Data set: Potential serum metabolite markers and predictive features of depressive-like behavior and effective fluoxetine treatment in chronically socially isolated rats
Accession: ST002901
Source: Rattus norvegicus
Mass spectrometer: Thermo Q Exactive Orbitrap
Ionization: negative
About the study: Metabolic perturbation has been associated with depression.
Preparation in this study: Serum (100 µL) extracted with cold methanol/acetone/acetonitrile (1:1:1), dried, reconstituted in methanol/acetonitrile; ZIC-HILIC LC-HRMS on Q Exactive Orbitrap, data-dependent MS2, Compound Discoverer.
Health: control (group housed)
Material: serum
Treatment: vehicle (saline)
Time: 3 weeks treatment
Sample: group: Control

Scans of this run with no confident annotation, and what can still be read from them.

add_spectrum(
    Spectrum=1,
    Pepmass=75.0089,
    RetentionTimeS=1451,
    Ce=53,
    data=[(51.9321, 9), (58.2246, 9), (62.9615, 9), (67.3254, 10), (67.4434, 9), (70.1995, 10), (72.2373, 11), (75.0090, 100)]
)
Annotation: The ion is C2H3O3-. A better scan would help confirm this.

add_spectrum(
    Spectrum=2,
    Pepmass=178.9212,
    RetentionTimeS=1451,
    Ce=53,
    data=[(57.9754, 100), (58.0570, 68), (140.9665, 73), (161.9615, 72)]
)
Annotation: Likely inorganic or metal-containing ion. (p = 0.65)

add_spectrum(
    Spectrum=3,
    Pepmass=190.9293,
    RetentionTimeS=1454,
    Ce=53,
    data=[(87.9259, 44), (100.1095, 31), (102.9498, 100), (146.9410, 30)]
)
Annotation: Likely inorganic or metal-containing ion. (p = 0.65)

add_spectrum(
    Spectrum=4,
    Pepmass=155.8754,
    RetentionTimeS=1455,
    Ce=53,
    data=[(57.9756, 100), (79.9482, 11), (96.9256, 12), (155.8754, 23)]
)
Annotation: Likely inorganic or metal-containing ion. A better scan would help confirm this. (p = 0.78)

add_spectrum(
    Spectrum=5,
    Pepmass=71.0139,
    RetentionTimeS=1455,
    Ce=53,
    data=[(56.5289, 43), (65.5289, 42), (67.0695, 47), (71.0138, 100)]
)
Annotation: Tentative composition C3H3O2-. Another ion of the same compound would help confirm this. Some main peaks are unassigned, so the spectrum may be mixed.

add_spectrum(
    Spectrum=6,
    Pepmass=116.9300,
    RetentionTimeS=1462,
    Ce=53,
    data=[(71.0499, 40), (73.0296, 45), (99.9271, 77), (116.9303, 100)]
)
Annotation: Likely inorganic or metal-containing ion. A better scan would help confirm this. (p = 0.78) The spectrum may be mixed.

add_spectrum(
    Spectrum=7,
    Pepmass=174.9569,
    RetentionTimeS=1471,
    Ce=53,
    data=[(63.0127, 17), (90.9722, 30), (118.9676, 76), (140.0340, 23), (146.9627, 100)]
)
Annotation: Likely inorganic or metal-containing ion. A better scan would help confirm this. (p = 0.78)

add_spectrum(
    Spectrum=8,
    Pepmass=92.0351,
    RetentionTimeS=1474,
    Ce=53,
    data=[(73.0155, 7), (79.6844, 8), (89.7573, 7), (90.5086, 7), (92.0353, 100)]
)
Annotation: The ion is C2H6NO3-. A better scan would help confirm this.

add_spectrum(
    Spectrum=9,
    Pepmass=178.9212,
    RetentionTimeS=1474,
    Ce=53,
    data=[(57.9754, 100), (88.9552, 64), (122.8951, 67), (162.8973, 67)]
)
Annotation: Likely inorganic or metal-containing ion. (p = 0.65)

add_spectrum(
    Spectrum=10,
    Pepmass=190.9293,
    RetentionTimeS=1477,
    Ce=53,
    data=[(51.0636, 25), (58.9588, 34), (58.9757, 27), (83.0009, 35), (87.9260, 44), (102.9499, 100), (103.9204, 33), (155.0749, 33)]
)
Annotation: Likely inorganic or metal-containing ion. (p = 0.65)

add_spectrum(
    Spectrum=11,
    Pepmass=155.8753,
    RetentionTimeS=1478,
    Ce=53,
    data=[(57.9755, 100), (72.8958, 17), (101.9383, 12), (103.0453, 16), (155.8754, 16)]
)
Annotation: Likely inorganic or metal-containing ion. (p = 0.65)

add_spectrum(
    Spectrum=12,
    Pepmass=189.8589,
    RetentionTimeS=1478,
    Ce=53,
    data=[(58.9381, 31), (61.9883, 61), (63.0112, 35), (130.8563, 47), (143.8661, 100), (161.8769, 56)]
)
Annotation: Likely inorganic or metal-containing ion. A better scan would help confirm this. (p = 0.78)

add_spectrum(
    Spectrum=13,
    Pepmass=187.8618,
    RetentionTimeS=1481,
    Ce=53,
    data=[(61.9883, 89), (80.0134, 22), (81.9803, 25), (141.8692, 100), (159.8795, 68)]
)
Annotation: Likely inorganic or metal-containing ion. A better scan would help confirm this. (p = 0.78)

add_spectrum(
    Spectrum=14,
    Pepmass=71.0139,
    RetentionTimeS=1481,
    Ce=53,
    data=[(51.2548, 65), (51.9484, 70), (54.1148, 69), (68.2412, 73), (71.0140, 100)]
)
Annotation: The ion is C3H3O2-. Another ion of the same compound would help confirm this. Some main peaks are unassigned, so the spectrum may be mixed.

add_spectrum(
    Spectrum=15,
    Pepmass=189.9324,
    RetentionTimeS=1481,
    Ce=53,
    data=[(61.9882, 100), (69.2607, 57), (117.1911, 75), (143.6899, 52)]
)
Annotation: Likely inorganic or metal-containing ion. A better scan would help confirm this. (p = 0.78) The spectrum may be mixed.

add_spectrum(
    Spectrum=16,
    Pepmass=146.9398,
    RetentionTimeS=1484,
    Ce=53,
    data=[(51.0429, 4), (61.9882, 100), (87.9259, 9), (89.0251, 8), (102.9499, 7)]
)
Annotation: Likely inorganic or metal-containing ion. A better scan would help confirm this. (p = 0.78) The spectrum may be mixed.

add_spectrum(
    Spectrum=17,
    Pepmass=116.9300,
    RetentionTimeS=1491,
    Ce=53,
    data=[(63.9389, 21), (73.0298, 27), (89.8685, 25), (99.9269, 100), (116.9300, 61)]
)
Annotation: Likely inorganic or metal-containing ion. (p = 0.65) The spectrum may be mixed.

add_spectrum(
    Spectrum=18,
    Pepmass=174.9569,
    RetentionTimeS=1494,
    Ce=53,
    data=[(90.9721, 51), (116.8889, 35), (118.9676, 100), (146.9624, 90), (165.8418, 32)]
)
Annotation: Likely inorganic or metal-containing ion. (p = 0.65)

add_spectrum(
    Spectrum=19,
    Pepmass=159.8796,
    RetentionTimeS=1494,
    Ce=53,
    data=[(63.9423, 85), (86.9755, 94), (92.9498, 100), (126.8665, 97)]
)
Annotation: Likely inorganic or metal-containing ion. (p = 0.65)

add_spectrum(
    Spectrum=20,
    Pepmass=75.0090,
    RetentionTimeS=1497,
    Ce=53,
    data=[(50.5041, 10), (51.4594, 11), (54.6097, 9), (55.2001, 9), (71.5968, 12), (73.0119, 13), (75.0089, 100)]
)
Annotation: The ion is C2H3O3-. A better scan would help confirm this.

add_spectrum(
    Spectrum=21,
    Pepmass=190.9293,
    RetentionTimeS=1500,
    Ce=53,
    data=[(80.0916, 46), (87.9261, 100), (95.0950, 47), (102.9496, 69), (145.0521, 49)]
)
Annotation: Likely inorganic or metal-containing ion. A better scan would help confirm this. (p = 0.78)

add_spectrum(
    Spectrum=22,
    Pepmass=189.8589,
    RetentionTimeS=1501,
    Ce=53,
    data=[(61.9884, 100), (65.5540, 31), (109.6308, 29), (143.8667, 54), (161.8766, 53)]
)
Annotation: Likely inorganic or metal-containing ion. A better scan would help confirm this. (p = 0.78)

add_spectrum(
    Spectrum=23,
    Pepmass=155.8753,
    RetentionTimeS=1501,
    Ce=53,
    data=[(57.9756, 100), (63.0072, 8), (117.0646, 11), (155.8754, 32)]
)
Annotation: Likely inorganic or metal-containing ion. A better scan would help confirm this. (p = 0.78)

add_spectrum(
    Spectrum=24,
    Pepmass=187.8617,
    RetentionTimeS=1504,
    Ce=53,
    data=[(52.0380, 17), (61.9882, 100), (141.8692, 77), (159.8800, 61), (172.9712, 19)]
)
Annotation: Likely inorganic or metal-containing ion. A better scan would help confirm this. (p = 0.78)

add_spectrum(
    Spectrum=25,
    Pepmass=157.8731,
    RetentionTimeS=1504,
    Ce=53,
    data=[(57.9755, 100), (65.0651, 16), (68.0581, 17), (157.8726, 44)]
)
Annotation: Likely inorganic or metal-containing ion. A better scan would help confirm this. (p = 0.78)
